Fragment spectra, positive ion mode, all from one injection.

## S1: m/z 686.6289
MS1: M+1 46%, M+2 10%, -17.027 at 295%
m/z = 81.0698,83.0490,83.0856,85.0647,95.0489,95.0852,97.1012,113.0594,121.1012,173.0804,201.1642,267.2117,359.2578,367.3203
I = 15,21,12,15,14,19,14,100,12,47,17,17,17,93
ann = C6H9+,C5H7O+,C6H11+,C5H9O+,C6H7O+,C7H11+,C7H13+,C6H9O2+,C9H13+,C8H13O4+,C15H21+,-,-,C23H43O3+
Identity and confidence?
Ion formula probably C41H84NO6+. Observed at 16.2 min. Collision energy 30.

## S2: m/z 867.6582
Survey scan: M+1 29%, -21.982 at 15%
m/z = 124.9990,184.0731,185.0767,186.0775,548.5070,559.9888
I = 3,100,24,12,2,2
ann = -,C5H15NO4P+,-,-,-,-
Which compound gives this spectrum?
Ion formula probably C49H92N2O8P+. Observed at 16.2 min. Collision energy 30.

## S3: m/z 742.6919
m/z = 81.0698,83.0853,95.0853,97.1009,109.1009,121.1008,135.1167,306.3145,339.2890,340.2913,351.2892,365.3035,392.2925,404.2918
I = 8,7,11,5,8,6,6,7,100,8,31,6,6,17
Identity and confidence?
Ranked ion formulas (unconfirmed): C45H92NO6+ (88% of fragment height). The first would be C45H88O6 as [M+NH4]+. Under C45H92NO6+: assigned ions: 365.3035 C23H41O3+, 351.2892 C22H39O3+, 339.2890 C21H39O3+, 306.3145 C21H40N+, 135.1167 C10H15+, 121.1008 C9H13+, 109.1009 C8H13+, 97.1009 C7H13+, 95.0853 C7H11+, 83.0853 C6H11+, 81.0698 C6H9+. The spectrum may be mixed. Observed at 16.2 min. Collision energy 30.

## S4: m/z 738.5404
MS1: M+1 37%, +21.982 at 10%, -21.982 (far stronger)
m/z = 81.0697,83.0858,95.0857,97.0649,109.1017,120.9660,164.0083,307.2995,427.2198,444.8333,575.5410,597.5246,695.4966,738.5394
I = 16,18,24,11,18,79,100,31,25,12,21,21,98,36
ann = C6H9+,C6H11+,C7H11+,C6H9O+,C8H13+,-,C2H8NNaO4P+,C21H39O+,C20H37NaO6P+,-,-,-,C38H73NaO7P+ (loss of C2H5N),C40H78NNaO7P+ (precursor)
Identity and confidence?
Likely formula C40H78NO7P ([M+Na]+, ion C40H78NNaO7P+). Class: Glycerophospholipids. Observed at 16.2 min. Collision energy 30.

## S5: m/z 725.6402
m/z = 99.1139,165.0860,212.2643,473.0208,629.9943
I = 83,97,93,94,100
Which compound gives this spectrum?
Ion formula probably C43H85N2O6+. This ion alone may not settle the call. Much of the strong signal is not assigned to this ion. Observed at 16.1 min. Collision energy 30.

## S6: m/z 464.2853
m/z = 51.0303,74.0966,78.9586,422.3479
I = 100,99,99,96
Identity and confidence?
Ion formula probably C22H42NO9+. This ion alone may not settle the call. The spectrum may be mixed. Observed at 16.1 min. Collision energy 30.

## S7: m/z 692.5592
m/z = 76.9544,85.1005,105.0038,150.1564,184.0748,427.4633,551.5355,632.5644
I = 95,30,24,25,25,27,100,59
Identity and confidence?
Reads as inorganic or metal-containing ion. The spectrum may be mixed. Observed at 16.1 min. Collision energy 30.

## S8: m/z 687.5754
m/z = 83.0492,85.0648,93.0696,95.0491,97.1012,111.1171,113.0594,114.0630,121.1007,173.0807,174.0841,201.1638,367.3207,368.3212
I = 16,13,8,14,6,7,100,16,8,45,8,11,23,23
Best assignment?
Ion formula probably C43H76NO5+. The spectrum may be mixed. Observed at 16.1 min. Collision energy 30.

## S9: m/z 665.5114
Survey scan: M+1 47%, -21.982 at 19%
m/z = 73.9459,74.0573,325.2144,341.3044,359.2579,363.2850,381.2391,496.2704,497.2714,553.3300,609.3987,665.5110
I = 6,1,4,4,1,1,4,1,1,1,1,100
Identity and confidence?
Composition C41H70NaO5+; not identified further. Observed at 16.2 min. Collision energy 30.

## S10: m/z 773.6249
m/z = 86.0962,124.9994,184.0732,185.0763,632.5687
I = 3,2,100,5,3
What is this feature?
[M+H]+ of PC O-36:2, C44H86NO7P. What was isolated is the M+1 isotope of that ion. The spectrum may be mixed. Observed at 16.1 min. Collision energy 30.

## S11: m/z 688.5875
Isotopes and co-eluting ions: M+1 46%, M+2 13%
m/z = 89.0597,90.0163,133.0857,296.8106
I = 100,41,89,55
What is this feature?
Ion formula probably C43H78NO5+. Observed at 16.2 min. Collision energy 30.

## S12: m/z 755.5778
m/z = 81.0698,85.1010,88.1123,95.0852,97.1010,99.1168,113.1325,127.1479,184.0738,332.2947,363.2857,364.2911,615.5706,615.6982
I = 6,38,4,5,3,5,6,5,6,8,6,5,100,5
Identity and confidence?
Ion formula probably C43H81NO7P+. What was isolated is the M+1 isotope of that ion. Observed at 16.1 min. Collision energy 30.

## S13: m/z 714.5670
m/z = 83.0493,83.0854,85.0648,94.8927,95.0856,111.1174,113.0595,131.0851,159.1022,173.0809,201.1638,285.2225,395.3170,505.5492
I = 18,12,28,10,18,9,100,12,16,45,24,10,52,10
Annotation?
Low-mass fragments fit 173.0809 C8H13O4+, 131.0851 C10H11+, 113.0595 C6H9O2+, 95.0856 C7H11+, 85.0648 C5H9O+, 83.0854 C6H11+, 83.0493 C5H7O+. The spectrum may be mixed. Observed at 16.2 min. Collision energy 30.

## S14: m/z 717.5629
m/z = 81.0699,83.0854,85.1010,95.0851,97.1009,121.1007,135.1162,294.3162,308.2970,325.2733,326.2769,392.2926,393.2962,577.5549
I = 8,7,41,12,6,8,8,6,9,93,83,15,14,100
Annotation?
Composition C40H79NO7P+; not identified further. Class: Glycerophospholipids. What was isolated is the M+1 isotope of that ion. Observed at 16.1 min. Collision energy 30.

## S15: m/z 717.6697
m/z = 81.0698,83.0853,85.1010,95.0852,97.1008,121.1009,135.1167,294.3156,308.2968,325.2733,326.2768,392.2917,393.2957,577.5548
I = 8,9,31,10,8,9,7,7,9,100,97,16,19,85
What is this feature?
Low-mass fragments fit 135.1167 C10H15+, 121.1009 C9H13+, 97.1008 C7H13+, 95.0852 C7H11+, 85.1010 C6H13+, 83.0853 C6H11+, 81.0698 C6H9+. The spectrum may be mixed. Observed at 16.1 min. Collision energy 30.

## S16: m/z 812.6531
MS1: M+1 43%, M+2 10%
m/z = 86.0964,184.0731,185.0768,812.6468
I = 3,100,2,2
ann = -,C5H15NO4P+,-,C47H91NO7P+ (precursor)
Best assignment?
Ion formula probably C47H91NO7P+. Observed at 16.1 min. Collision energy 30.

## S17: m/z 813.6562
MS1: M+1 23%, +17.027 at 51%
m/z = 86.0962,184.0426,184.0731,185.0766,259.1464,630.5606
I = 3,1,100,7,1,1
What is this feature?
Ion formula probably C47H91NO7P+. Observed at 16.2 min. Collision energy 30.

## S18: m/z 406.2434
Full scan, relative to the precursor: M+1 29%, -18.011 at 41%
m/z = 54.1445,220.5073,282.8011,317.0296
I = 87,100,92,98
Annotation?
Ion formula probably C19H36NO8+. This scan alone may not settle the call. Much of the strong signal is not assigned to this ion. Observed at 16.1 min. Collision energy 30.

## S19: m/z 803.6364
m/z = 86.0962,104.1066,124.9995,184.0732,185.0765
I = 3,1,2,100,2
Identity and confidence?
Probably PC 37:1, C45H88NO8P, as [M+H]+. What was isolated is the M+1 isotope of that ion. The spectrum may be mixed. Observed at 16.1 min. Collision energy 30.

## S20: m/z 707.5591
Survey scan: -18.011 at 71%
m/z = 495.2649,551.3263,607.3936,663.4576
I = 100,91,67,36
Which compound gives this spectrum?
Ion formula probably C41H80KO6+. This ion alone may not settle the call. Much of the strong signal is not assigned to this ion. Observed at 16.2 min. Collision energy 30.

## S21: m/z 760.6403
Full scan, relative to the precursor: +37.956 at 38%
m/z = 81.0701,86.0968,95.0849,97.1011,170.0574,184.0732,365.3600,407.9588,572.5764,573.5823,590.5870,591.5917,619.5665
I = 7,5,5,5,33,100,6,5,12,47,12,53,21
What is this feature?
Probably PE-Cer 41:1;O2, C43H87N2O6P, as [M+H]+. What was isolated is the M+1 isotope of that ion. Observed at 16.1 min. Collision energy 30.

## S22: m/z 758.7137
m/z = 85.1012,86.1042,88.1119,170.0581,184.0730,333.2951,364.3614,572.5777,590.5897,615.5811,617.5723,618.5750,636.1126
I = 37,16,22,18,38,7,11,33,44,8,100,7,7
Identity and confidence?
Low-mass fragments fit 88.1119 C5H14N+, 85.1012 C6H13+. The spectrum may be mixed. Observed at 16.1 min. Collision energy 30.

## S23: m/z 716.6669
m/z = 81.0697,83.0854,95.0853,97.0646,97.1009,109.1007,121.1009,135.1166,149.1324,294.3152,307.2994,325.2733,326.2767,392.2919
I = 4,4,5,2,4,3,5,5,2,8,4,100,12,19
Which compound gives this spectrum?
Low-mass fragments fit 95.0853 C7H11+. Ranked ion formulas (unconfirmed): C43H91NO4P+ (90% of fragment height). The spectrum may be mixed. Observed at 16.2 min. Collision energy 30.

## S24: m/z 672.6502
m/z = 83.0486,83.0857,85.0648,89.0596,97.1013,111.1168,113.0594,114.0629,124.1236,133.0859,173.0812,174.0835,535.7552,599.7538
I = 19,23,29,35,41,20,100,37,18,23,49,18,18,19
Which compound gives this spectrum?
Low-mass fragments fit 133.0859 C6H13O3+, 113.0594 C6H9O2+, 111.1168 C8H15+, 97.1013 C7H13+, 89.0596 C4H9O2+, 85.0648 C5H9O+, 83.0857 C6H11+, 83.0486 C5H7O+. Possible markers: 133.0859 (polyethylene glycol unit), 89.0596 (polyethylene glycol unit). The spectrum may be mixed. Observed at 16.1 min. Collision energy 30.

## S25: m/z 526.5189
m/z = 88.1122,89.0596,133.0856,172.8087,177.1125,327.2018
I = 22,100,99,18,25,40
ann = C5H14N+,-,-,-,-,-
Which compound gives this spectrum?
Ion formula probably C33H68NO3+. The spectrum may be mixed. Observed at 16.1 min. Collision energy 30.

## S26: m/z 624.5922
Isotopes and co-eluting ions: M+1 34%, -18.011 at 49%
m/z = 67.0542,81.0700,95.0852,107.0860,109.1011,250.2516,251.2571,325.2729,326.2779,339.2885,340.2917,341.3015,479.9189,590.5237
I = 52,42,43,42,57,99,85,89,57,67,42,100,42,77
ann = C5H7+,C6H9+,C7H11+,C8H11+,C8H13+,C17H32N+,-,C20H37O3+,-,C21H39O3+,-,-,-,-
Identity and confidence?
Ion formula probably C39H78NO4+. Observed at 16.2 min. Collision energy 30.

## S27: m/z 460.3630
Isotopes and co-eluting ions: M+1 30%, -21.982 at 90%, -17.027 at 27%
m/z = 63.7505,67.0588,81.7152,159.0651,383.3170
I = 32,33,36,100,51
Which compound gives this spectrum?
Ion formula probably C25H50NO6+. Observed at 16.1 min. Collision energy 30.

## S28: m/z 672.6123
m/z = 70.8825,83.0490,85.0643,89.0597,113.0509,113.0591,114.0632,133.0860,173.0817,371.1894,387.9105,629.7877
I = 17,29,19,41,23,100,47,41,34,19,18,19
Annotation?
Low-mass fragments fit 173.0817 C9H9N4+, 133.0860 C6H13O3+, 113.0591 C6H9O2+, 89.0597 C4H9O2+, 85.0643 C5H9O+, 83.0490 C5H7O+. Possible markers: 133.0860 (polyethylene glycol unit), 89.0597 (polyethylene glycol unit). The spectrum may be mixed. Observed at 16.1 min. Collision energy 30.

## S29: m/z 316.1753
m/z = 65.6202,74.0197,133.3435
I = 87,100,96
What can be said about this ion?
Ion formula probably C15H26NO6+. This scan alone may not settle the call. Much of the strong signal is not assigned to this ion. The spectrum may be mixed. Observed at 16.2 min. Collision energy 30.

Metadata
Organism: Caenorhabditis elegans
Acquired on: Thermo Orbitrap ID-X Tribrid
Run details: method: positive mode lipidomics, C18; time: day 1 adult; material: whole worms (day 1 adults); medium: NGM plates with OP50, 51 mM NaCl; genotype: wild type; chromatography: Reversed phase; Thermo Accucore Vanquish C18+ UHPLC (100 x 2.1mm, 1.5um)
Project: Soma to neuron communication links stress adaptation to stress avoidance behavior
